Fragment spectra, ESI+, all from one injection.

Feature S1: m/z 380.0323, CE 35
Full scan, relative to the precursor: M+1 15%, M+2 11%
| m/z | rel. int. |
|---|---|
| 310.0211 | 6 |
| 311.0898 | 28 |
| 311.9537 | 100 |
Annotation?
Likely inorganic or metal-containing ion. This scan alone may not settle the call. Estimated probability 0.78. It comes off at 16.2 min.

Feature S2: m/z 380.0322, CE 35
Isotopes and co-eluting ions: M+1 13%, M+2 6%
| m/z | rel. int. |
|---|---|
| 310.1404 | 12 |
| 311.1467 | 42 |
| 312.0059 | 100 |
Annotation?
Likely inorganic or metal-containing ion. This scan alone may not settle the call. Estimated probability 0.78. It comes off at 16.3 min.

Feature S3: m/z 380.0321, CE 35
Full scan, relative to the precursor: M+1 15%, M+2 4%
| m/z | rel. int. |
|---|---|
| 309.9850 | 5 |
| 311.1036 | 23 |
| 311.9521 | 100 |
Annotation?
Likely inorganic or metal-containing ion. This scan alone may not settle the call. Estimated probability 0.78. It comes off at 16.3 min.

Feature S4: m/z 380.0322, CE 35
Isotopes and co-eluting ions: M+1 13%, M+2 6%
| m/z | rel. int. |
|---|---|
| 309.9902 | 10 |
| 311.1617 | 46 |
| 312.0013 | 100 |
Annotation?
Likely inorganic or metal-containing ion. This scan alone may not settle the call. Estimated probability 0.78. It comes off at 16.4 min.

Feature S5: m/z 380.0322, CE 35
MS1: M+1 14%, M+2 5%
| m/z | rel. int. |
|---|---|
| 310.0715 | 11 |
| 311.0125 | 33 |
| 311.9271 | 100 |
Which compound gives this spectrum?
Likely inorganic or metal-containing ion. This scan alone may not settle the call. Estimated probability 0.78. It comes off at 16.4 min.

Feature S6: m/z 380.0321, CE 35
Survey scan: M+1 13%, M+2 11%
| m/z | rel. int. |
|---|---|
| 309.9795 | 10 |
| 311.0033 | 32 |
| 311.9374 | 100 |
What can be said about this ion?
Likely inorganic or metal-containing ion. This scan alone may not settle the call. Estimated probability 0.78. It comes off at 16.4 min.

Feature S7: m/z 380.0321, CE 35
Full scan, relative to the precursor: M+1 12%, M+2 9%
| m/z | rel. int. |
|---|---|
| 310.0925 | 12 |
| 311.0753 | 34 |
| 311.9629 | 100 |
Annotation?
Likely inorganic or metal-containing ion. This scan alone may not settle the call. Estimated probability 0.78. It comes off at 16.5 min.

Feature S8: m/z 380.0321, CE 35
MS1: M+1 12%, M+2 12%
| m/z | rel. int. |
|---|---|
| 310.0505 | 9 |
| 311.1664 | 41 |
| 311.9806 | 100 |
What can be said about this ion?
Likely inorganic or metal-containing ion. This scan alone may not settle the call. Estimated probability 0.78. It comes off at 16.5 min.

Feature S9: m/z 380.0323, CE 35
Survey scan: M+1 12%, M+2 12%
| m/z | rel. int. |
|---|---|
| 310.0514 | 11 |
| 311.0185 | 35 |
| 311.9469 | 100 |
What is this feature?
Likely inorganic or metal-containing ion. This scan alone may not settle the call. Estimated probability 0.78. It comes off at 16.5 min.

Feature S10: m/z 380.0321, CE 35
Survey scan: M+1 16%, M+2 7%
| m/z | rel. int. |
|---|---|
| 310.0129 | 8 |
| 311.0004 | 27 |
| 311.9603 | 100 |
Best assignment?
Likely inorganic or metal-containing ion. This scan alone may not settle the call. Estimated probability 0.78. It comes off at 16.6 min.

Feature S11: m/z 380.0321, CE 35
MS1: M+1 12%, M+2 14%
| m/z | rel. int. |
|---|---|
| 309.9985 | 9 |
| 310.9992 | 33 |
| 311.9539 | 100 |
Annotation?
Likely inorganic or metal-containing ion. This scan alone may not settle the call. Estimated probability 0.78. It comes off at 16.6 min.

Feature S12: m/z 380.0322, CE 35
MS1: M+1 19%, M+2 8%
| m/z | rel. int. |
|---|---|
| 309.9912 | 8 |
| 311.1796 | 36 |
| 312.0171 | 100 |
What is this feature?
Likely inorganic or metal-containing ion. This scan alone may not settle the call. Estimated probability 0.78. It comes off at 16.6 min.

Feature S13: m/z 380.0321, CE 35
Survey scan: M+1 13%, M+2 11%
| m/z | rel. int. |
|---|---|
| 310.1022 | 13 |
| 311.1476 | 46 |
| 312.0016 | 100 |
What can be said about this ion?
Likely inorganic or metal-containing ion. This scan alone may not settle the call. Estimated probability 0.78. It comes off at 16.7 min.

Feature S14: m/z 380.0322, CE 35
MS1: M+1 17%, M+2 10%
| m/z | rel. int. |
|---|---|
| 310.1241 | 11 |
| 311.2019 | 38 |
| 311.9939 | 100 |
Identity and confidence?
Likely inorganic or metal-containing ion. This scan alone may not settle the call. Estimated probability 0.78. It comes off at 16.7 min.

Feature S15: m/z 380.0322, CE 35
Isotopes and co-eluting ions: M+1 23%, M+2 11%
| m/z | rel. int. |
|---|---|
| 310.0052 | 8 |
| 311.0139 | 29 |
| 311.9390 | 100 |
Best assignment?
Likely inorganic or metal-containing ion. This scan alone may not settle the call. Estimated probability 0.78. It comes off at 16.7 min.

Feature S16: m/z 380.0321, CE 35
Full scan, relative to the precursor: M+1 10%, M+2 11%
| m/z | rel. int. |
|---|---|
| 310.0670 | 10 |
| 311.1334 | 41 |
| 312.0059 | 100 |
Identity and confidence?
Likely inorganic or metal-containing ion. This scan alone may not settle the call. Estimated probability 0.78. It comes off at 16.8 min.

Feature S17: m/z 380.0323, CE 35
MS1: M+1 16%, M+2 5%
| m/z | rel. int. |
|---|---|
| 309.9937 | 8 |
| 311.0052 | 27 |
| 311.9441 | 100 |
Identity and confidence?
Likely inorganic or metal-containing ion. This scan alone may not settle the call. Estimated probability 0.78. It comes off at 16.8 min.

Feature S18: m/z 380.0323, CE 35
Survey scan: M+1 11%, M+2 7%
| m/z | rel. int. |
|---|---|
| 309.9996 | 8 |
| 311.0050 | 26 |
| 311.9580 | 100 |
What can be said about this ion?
Likely inorganic or metal-containing ion. This scan alone may not settle the call. Estimated probability 0.78. It comes off at 17.0 min.

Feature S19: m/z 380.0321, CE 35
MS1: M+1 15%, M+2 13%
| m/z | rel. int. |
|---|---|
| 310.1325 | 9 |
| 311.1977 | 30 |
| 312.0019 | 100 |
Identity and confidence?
Likely inorganic or metal-containing ion. This scan alone may not settle the call. Estimated probability 0.78. It comes off at 17.0 min.

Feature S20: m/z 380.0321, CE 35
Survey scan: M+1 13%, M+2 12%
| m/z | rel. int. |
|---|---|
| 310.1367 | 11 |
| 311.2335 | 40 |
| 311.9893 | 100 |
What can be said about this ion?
Likely inorganic or metal-containing ion. This scan alone may not settle the call. Estimated probability 0.78. It comes off at 17.0 min.

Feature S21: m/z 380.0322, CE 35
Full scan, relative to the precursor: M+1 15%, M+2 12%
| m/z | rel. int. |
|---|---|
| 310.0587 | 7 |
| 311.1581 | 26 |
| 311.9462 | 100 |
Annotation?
Likely inorganic or metal-containing ion. This scan alone may not settle the call. Estimated probability 0.78. It comes off at 17.1 min.

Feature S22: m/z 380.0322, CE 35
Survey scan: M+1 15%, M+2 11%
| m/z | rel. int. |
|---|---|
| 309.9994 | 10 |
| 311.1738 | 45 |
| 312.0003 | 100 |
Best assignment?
Likely inorganic or metal-containing ion. This scan alone may not settle the call. Estimated probability 0.78. It comes off at 17.1 min.

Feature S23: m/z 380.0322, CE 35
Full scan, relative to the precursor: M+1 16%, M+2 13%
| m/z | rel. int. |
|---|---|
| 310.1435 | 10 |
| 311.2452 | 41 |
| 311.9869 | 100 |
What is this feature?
Likely inorganic or metal-containing ion. This scan alone may not settle the call. Estimated probability 0.78. It comes off at 17.1 min.

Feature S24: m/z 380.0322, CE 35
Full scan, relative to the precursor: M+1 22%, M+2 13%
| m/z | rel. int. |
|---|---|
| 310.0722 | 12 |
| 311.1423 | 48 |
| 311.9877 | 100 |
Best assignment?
Likely inorganic or metal-containing ion. This scan alone may not settle the call. Estimated probability 0.78. It comes off at 17.2 min.

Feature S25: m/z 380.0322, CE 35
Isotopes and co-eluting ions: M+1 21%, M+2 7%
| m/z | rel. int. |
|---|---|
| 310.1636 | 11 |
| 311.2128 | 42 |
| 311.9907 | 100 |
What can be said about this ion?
Likely inorganic or metal-containing ion. This scan alone may not settle the call. Estimated probability 0.78. It comes off at 17.2 min.

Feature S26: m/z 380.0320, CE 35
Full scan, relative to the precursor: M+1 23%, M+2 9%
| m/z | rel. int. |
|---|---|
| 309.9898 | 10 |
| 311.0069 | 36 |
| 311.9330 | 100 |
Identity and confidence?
Likely inorganic or metal-containing ion. This scan alone may not settle the call. Estimated probability 0.78. It comes off at 17.2 min.

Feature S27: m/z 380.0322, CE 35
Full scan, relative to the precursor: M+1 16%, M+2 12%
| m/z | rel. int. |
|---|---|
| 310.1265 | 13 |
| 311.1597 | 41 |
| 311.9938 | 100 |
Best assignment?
Likely inorganic or metal-containing ion. This scan alone may not settle the call. Estimated probability 0.78. It comes off at 17.3 min.

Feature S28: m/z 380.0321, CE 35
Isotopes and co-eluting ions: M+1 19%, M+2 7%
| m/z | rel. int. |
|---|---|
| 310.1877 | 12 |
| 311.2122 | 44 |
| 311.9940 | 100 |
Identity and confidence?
Likely inorganic or metal-containing ion. This scan alone may not settle the call. Estimated probability 0.78. It comes off at 17.3 min.

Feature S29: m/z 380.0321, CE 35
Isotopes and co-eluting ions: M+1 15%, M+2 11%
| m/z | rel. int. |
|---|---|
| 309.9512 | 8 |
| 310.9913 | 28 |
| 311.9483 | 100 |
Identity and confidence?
Likely inorganic or metal-containing ion. This scan alone may not settle the call. Estimated probability 0.78. It comes off at 17.4 min.

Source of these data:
Source given for the study: Spinacia oleracea
MS platform: LTQ-FT (Thermo Fisher Scientific)
Sample metadata: organism: Spinacia oleracea; cultivar: Wasesaradaakari; tissue: leaf; treatment: no film
